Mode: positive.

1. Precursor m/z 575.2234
strong (>30%): 365.1391
medium (5-30%): 337.0990 366.1375 338.1013 261.0904 233.0819 [C13H13O4+] 351.1829 [C19H27O6+] 231.1459 277.1744 261.1107 349.1989 217.1607 [C15H21O+] 345.1120 337.1628 321.1678 225.1113 101.0562 435.4871
Result: C31H36NaO9+; most likely C31H36O9 as [M+Na]+. No structure assigned. A better scan would help confirm this. (p = 0.74). Retention 220 s.

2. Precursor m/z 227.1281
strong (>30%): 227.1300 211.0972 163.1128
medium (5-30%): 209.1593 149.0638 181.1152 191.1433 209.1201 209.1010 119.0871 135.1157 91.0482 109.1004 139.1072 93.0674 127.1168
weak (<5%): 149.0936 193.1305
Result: Ion formula probably C12H19O4+. Retention 221 s.

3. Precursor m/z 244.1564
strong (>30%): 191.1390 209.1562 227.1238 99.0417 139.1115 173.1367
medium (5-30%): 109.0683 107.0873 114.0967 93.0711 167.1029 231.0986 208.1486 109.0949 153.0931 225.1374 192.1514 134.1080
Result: Ion formula probably C12H22NO4+. A better scan would help confirm this. Much of the strong signal is not assigned to this ion. Retention 222 s.

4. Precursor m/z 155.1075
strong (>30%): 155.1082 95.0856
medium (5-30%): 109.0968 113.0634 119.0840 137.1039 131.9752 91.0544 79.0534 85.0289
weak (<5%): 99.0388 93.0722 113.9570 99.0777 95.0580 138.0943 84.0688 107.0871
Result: C9H15O2+; most likely C9H14O2 as [M+H]+. No structure assigned. Retention 225 s.

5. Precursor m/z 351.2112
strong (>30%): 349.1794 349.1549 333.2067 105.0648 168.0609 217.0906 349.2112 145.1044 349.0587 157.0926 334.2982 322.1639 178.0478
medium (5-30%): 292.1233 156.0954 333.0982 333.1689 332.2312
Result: Ion formula probably C18H32NaO5+. A better scan would help confirm this. Retention 226 s.

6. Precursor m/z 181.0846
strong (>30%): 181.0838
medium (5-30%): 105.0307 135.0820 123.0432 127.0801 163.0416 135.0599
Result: C10H13O3+; most likely C10H12O3 as [M+H]+. No structure assigned. Retention 229 s.

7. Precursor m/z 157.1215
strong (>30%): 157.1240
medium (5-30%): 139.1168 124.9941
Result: The ion is C9H17O2+. A better scan would help confirm this. Retention 231 s.

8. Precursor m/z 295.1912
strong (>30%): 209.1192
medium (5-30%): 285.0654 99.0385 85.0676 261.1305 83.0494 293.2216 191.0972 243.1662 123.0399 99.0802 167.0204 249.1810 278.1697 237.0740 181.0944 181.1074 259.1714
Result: Ion formula probably C17H27O4+. A better scan would help confirm this. Much of the strong signal is not assigned to this ion. Retention 231 s.

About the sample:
Sample origin: Homo sapiens
Acquired on: maXis
Material: skin swab
Method: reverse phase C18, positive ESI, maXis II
Treatment: decomposition of donor body outdoors
Clinical group: deceased
Extract: 80% methanol
Project: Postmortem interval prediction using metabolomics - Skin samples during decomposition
